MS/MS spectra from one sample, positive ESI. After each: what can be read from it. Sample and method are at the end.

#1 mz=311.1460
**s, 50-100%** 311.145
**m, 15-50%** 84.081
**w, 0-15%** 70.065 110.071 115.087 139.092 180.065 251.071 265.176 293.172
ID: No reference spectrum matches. No formula scored well. By mass alone: 110.071 C5H8N3+, 84.081 C5H10N+, 70.065 C4H8N+. Elutes at 2.5 min.

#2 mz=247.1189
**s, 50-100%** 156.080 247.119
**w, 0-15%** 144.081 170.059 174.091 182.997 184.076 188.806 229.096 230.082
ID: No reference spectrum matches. Ranked ion formulas (unconfirmed): C12H15N4O2+ (score 0.74, explains 58%). By mass alone: 156.080 C11H10N+, 144.081 C10H10N+. Elutes at 1.5 min.

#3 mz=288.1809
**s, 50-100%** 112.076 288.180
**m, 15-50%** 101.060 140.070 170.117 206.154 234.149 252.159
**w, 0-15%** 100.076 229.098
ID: C14H26NO5+; most likely C14H25NO5 as [M+H]+. No structure assigned. This scan alone may not settle the call. Confidence 0.79. Elutes at 2.0 min.

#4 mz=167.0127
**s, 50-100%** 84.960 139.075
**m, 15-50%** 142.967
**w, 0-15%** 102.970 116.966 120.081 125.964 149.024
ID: Probably not a sample metabolite as such: calcium adduct ion, CaC5H7N2O2+. Confidence 0.71. Elutes at 1.5 min.

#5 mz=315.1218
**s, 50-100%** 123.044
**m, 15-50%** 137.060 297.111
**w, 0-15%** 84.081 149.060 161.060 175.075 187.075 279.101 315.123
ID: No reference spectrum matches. No formula scored well. Neutral losses: H2O to 297.111. By mass alone: 123.044 C7H7O2+, 84.081 C5H10N+. Elutes at 2.4 min.

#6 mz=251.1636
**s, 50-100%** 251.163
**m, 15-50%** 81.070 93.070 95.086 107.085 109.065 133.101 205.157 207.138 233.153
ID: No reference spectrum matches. No formula scored well. Neutral losses: H2O to 233.153, CH2O2 to 205.157. By mass alone: 107.085 C8H11+, 95.086 C7H11+, 81.070 C6H9+. Elutes at 2.3 min.

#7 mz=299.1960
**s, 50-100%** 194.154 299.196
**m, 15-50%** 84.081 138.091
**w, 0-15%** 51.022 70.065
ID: Best ion formula, uncertain: C15H27N2O4+. Confidence 0.89. Elutes at 2.2 min.

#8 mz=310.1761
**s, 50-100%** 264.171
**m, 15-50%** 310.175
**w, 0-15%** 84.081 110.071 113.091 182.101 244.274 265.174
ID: C15H24N3O4+; most likely C15H23N3O4 as [M+H]+. No structure assigned. Confidence 0.73. Elutes at 2.2 min.
Structure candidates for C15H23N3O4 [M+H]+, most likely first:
CC(=O)CCCCCCC(=O)NC(Cc1cnc[nH]1)C(=O)O (in silico) 7%
CCCCCCCC(=O)C(=O)NC(Cc1cnc[nH]1)C(=O)O (in silico) 5%
O=CCCCCCCCC(=O)NC(Cc1cnc[nH]1)C(=O)O (in silico) 5%
something else 83%

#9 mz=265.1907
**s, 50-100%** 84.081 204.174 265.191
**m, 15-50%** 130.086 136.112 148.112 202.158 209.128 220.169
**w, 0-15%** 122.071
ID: Best ion formula, uncertain: C15H25N2O2+. Confidence 0.79. Elutes at 2.3 min.

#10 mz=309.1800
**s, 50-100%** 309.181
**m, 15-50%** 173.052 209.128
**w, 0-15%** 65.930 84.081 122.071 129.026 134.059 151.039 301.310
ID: Best ion formula, uncertain: C16H25N2O4+. This scan alone may not settle the call. Confidence 0.73. Elutes at 2.5 min.

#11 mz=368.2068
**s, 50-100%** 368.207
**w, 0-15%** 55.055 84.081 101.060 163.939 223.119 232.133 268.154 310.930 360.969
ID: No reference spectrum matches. Ranked ion formulas (unconfirmed): C19H30NO6+ (score 0.44, explains 65%). By mass alone: 101.060 C5H9O2+, 84.081 C5H10N+, 55.055 C4H7+. Elutes at 2.1 min.

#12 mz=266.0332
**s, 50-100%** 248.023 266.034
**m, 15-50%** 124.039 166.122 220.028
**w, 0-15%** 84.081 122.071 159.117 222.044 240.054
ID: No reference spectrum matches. No formula scored well. Neutral losses: H2O to 248.023, CO2 to 222.044, CH2O2 to 220.028. By mass alone: 124.039 C6H6NO2+, 122.071 C6H8N3+. Elutes at 2.4 min.

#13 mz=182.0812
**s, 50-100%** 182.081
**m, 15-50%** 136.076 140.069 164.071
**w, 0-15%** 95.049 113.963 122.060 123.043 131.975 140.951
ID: C9H12NO3+; most likely C9H11NO3 as [M+H]+. No structure assigned. Confidence 0.86. Elutes at 2.2 min.

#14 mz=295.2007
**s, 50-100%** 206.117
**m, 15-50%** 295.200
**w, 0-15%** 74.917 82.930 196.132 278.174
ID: Ion formula C16H27N2O3+; adduct and structure open. This scan alone may not settle the call. Confidence 0.95. Elutes at 1.7 min.

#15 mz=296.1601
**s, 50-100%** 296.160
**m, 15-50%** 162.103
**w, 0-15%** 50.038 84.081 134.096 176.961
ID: Ion formula C14H22N3O4+; adduct and structure open. This scan alone may not settle the call. Confidence 0.91. Elutes at 2.3 min.
Structure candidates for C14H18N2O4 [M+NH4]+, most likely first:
tyrosyl-proline, NC(Cc1ccc(O)cc1)C(=O)N1CCCC1C(=O)O 12%
prolyltyrosine, O=C(O)C(Cc1ccc(O)cc1)NC(=O)C1CCCN1 4%
something else 84%

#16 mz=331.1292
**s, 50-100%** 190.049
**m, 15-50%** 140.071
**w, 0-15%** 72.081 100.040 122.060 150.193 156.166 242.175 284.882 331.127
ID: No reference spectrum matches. Ranked ion formulas (unconfirmed): C17H19N2O5+ (score 0.28, explains 49%). By mass alone: 140.071 C7H10NO2+, 122.060 C7H8NO+, 72.081 C4H10N+. Elutes at 2.3 min.

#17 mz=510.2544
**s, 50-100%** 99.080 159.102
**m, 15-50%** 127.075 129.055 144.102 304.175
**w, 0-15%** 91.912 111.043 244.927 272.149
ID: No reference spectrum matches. Ranked ion formulas (unconfirmed): C22H40NO12+ (score 0.81, explains 73%). By mass alone: 159.102 C8H15O3+, 144.102 C7H14NO2+, 99.080 C6H11O+. Elutes at 2.5 min.

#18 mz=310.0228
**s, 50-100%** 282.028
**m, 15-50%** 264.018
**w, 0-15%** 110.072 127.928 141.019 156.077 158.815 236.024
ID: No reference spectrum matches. No formula scored well. Neutral losses: CO to 282.028, CH2O2 to 264.018. Elutes at 1.5 min.

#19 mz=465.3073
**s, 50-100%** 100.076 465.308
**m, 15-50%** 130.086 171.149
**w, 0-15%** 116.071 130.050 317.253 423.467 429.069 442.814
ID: C24H41N4O5+; most likely C24H40N4O5 as [M+H]+. No structure assigned. This scan alone may not settle the call. Confidence 0.70. Elutes at 2.1 min.

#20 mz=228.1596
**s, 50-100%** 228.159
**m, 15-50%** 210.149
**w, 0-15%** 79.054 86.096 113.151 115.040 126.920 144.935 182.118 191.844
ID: Best ion formula, uncertain: C12H22NO3+. Confidence 0.76. Elutes at 2.2 min.
Structure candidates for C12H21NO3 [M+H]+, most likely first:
1-(4-hydroxypentyl)-4,4-dimethylpiperidine-2,6-dione, CC(O)CCCN1C(=O)CC(C)(C)CC1=O 11%
something else 89%

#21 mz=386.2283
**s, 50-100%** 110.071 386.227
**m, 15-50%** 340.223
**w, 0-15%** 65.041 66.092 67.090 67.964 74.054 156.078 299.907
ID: Best ion formula, uncertain: C18H32N3O6+. Confidence 0.62. Elutes at 1.6 min.

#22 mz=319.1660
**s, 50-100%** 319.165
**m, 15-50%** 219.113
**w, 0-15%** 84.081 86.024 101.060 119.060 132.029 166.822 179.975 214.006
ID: Best ion formula, uncertain: C17H23N2O4+. Confidence 0.67. Elutes at 2.2 min.

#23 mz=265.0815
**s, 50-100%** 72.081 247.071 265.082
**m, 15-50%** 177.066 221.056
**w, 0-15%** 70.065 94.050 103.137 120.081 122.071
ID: Best ion formula, uncertain: C12H13N2O5+. Confidence 0.64. Elutes at 2.0 min.

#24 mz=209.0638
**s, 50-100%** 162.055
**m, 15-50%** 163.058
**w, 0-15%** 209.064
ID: C10H10NO4+; most likely C10H9NO4 as [M+H]+. No structure assigned. What was isolated is the M+1 isotope of that ion. Confidence 0.85. Elutes at 1.5 min.

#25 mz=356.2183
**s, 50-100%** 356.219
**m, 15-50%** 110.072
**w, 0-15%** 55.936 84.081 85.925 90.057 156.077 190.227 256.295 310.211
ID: Best ion formula, uncertain: C17H30N3O5+. Confidence 0.51. Elutes at 2.0 min.
Structure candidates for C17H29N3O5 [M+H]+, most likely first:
COC(CCCCCCCC(=O)NC(Cc1cnc[nH]1)C(=O)O)OC (in silico) 13%
something else 87%

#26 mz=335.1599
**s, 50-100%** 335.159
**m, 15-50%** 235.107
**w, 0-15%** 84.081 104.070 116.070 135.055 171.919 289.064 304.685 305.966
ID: C17H23N2O5+; most likely C17H22N2O5 as [M+H]+. No structure assigned. Confidence 0.76. Elutes at 2.4 min.

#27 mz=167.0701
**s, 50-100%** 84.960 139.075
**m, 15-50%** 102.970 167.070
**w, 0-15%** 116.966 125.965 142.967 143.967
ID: Best ion formula, uncertain: C9H11O3+. Some main peaks are unassigned, so the spectrum may be mixed. Elutes at 1.6 min.

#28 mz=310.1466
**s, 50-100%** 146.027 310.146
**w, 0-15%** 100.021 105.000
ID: Best ion formula, uncertain: C16H24NO3S+. This scan alone may not settle the call. Confidence 0.76. Elutes at 2.0 min.

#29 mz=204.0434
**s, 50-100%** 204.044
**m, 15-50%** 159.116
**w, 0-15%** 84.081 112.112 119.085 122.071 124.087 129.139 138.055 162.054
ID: Best ion formula, uncertain: C6H10N3O3S+. This scan alone may not settle the call. Elutes at 2.4 min.

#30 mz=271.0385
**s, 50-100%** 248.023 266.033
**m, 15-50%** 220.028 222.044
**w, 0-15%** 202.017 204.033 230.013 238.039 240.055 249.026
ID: Likely metal adduct ion. Confidence 0.66. Elutes at 2.4 min.

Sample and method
Source: Mus musculus
MS platform: Q Exactive
Study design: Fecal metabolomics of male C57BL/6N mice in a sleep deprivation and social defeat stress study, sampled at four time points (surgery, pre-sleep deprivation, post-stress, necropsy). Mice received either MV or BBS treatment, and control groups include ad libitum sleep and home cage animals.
Sleep: ad libitum
Method: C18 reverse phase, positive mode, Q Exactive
Extract: methanol-water (1:1)
Time: post stress
Material: stool
Latitude and longitude as deposited: 42.06 N, 87.67 W
Treatment: MV
Strain: C57BL/6N
Title: ONR Primary - Stool
Tags: sleep, GNPS, ONR, Stool, Metabolomics
Accession: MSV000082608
